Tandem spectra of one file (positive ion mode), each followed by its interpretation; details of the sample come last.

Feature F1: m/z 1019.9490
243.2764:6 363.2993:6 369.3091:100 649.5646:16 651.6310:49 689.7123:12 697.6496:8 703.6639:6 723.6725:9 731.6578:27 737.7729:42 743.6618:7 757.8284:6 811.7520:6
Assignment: Best ion formula, uncertain: C72H123O2+. This scan alone may not settle the call. Some main peaks are unassigned, so the spectrum may be mixed. Retention 29.1 min.

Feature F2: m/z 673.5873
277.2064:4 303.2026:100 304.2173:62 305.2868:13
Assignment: Best ion formula, uncertain: C47H77O2+. This scan alone may not settle the call. Retention 28.8 min.

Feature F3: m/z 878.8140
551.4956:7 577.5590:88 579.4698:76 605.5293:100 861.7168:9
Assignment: Composition C55H108NO6+; not identified further. This scan alone may not settle the call. Some main peaks are unassigned, so the spectrum may be mixed. Retention 28.6 min.

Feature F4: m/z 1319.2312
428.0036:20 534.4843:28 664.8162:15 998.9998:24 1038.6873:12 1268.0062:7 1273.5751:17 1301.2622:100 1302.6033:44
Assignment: Best ion formula, uncertain: C90H160NO4+. Another ion of the same compound would help confirm this. Retention 29.2 min.

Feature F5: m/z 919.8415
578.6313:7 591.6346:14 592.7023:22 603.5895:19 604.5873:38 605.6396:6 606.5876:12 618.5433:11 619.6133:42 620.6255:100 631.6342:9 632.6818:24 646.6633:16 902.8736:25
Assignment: Best ion formula, uncertain: C57H111N2O6+. Another ion of the same compound would help confirm this. Retention 28.8 min.

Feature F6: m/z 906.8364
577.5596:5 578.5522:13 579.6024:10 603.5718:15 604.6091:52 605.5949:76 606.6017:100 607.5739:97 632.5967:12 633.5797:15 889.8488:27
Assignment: Best ion formula, uncertain: C57H110NO6+. The selected precursor is its M+2 isotope peak. Retention 28.6 min.

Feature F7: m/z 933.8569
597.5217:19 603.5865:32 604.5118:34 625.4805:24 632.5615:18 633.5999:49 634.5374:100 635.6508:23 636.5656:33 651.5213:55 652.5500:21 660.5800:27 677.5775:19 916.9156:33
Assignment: Best ion formula, uncertain: C58H113N2O6+. This scan alone may not settle the call. Retention 29.0 min.

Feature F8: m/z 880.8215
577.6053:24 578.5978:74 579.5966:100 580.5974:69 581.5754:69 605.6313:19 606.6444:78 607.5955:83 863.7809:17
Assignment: Best ion formula, uncertain: C55H108NO6+. The selected precursor is its M+2 isotope peak. Retention 28.6 min.

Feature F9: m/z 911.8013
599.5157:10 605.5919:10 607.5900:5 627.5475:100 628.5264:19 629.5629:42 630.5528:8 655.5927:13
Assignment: Composition C57H108NaO6+; not identified further. This scan alone may not settle the call. Retention 29.3 min.

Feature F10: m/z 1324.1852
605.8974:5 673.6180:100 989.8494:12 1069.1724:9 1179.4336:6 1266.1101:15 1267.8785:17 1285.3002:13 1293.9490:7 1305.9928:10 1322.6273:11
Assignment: Best ion formula, uncertain: C90H156NaO4+. Another ion of the same compound would help confirm this. Some main peaks are unassigned, so the spectrum may be mixed. Retention 29.2 min.

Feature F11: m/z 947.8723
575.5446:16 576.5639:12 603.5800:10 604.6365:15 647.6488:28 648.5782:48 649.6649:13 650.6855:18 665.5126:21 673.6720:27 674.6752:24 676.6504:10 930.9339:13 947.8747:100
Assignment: Best ion formula, uncertain: C59H115N2O6+. This scan alone may not settle the call. Retention 29.3 min.

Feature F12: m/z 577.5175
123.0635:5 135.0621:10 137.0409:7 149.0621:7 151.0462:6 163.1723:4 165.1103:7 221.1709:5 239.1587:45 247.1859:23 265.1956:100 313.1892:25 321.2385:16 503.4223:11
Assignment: Composition C37H69O4+; not identified further. This scan alone may not settle the call. Retention 28.7 min.

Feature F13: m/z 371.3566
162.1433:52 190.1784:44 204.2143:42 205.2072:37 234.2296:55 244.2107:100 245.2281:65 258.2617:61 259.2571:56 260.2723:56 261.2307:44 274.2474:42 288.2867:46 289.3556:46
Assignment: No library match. Formula: undetermined. Retention 28.5 min.

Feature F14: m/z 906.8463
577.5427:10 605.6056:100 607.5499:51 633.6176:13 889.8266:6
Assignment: Composition C57H112NO6+; not identified further. This scan alone may not settle the call. Retention 29.3 min.

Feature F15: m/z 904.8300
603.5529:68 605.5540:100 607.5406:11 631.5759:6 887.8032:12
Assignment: Best ion formula, uncertain: C57H110NO6+. Retention 28.7 min.

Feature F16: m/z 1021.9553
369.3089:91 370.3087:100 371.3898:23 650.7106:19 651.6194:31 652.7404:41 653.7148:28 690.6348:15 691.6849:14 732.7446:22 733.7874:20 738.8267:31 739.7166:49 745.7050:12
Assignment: Best ion formula, uncertain: C72H123O2+. The selected precursor is its M+2 isotope peak. Retention 29.2 min.

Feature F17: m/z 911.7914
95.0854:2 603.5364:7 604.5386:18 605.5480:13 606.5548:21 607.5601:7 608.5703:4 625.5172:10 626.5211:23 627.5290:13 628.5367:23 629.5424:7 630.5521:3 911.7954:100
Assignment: Best ion formula, uncertain: C57H106NaO6+. The selected precursor is its M+2 isotope peak. Retention 28.8 min.

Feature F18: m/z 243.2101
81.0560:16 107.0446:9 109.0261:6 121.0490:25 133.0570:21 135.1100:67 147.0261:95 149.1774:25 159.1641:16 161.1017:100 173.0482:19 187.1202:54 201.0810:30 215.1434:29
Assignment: Composition C18H27+; not identified further. This scan alone may not settle the call. Some main peaks are unassigned, so the spectrum may be mixed. Retention 29.2 min.

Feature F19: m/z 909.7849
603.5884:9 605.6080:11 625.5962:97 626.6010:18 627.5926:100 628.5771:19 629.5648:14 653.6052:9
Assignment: Composition C57H106NaO6+; not identified further. This scan alone may not settle the call. Retention 28.8 min.

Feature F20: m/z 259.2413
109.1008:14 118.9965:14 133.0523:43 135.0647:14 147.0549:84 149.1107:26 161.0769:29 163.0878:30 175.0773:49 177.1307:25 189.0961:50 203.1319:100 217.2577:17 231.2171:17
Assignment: Composition C19H31+; not identified further. This scan alone may not settle the call. Some main peaks are unassigned, so the spectrum may be mixed. Retention 28.5 min.

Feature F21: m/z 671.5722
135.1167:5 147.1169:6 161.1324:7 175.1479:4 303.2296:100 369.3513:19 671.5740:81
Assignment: Tentatively the lipid CE 18:2 (C45H76O2, [M+Na]+). Retention 28.8 min.
Fragment ions: 671.5740 = C45H76NaO2+ precursor; 369.3513 = C27H45+; 303.2296 = C18H32NaO2+; 175.1479 = C13H19+; 161.1324 = C12H17+; 147.1169 = C11H15+; 135.1167 = C10H15+

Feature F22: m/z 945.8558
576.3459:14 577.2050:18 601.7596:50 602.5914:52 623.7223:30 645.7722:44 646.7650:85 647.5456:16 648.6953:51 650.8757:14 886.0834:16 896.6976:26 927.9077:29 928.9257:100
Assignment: Best ion formula, uncertain: C59H113N2O6+. Another ion of the same compound would help confirm this. Retention 28.6 min.

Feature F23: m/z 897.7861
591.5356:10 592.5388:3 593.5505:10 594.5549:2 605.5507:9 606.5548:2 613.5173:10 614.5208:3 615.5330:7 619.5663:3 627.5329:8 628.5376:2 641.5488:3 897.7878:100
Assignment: C56H106NaO6+; most likely C56H106O6 as [M+Na]+. No structure assigned. Likely class: Glycerolipids. Retention 28.9 min.
Fragment ions: 897.7878 = C56H106NaO6+ precursor; 641.5488 = C40H74NaO4+; 627.5329 = C39H72NaO4+; 619.5663 = C40H75O4+; 613.5173 = C38H70NaO4+; 605.5507 = C39H73O4+; 593.5505 = C38H73O4+; 591.5356 = C38H71O4+

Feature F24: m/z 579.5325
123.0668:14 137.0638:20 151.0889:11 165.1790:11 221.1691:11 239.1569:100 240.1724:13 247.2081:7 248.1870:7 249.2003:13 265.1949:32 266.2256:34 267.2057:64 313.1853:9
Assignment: Composition C37H71O4+; not identified further. This scan alone may not settle the call. Retention 28.7 min.

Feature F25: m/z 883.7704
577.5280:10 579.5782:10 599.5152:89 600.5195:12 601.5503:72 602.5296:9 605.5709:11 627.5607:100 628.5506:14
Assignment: Best ion formula, uncertain: C55H104NaO6+. This scan alone may not settle the call. Retention 28.6 min.

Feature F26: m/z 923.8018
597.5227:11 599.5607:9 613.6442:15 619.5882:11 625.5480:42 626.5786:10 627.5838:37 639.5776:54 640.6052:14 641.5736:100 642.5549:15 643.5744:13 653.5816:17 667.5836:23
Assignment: Composition C58H108NaO6+; not identified further. Another ion of the same compound would help confirm this. Retention 29.0 min.

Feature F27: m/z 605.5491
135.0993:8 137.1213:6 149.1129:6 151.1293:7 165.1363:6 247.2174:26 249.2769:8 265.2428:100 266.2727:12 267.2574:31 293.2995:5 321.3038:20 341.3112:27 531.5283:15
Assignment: Best ion formula, uncertain: C39H73O4+. Retention 28.7 min.

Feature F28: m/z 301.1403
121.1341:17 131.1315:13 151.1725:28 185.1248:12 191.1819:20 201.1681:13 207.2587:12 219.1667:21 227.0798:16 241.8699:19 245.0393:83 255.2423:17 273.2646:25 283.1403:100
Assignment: Composition C16H22NaO4+; not identified further. This scan alone may not settle the call. Some main peaks are unassigned, so the spectrum may be mixed. Retention 28.9 min.

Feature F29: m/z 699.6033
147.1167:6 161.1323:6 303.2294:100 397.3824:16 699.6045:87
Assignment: [M+Na]+ of C47H80O2; probably SE 29:1/18:2, CCCCCC=CCC=CCCCCCCCC(=O)OC1CCC2(C)C(=CCC3C2CCC2(C)C(C(C)CCC(CC)C(C)C)CCC32)C1 or a near isomer. Likely class: Steroids and steroid derivatives. Retention 28.9 min.
Fragment ions: 699.6045 = C47H80NaO2+ precursor; 397.3824 = C29H49+; 303.2294 = C18H32NaO2+; 161.1323 = C12H17+; 147.1167 = C11H15+
Structure candidates for C47H80O2 [M+Na]+, most likely first: SE 29:1/18:2, CCCCCC=CCC=CCCCCCCCC(=O)OC1CCC2(C)C(=CCC3C2CCC2(C)C(C(C)CCC(CC)C(C)C)CCC32)C1, p=0.79; other, p=0.21

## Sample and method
Instrument: LTQ Velos ETD
Run type: pooled QC
Method: LC-MS/MS lipidomics positive mode
Project: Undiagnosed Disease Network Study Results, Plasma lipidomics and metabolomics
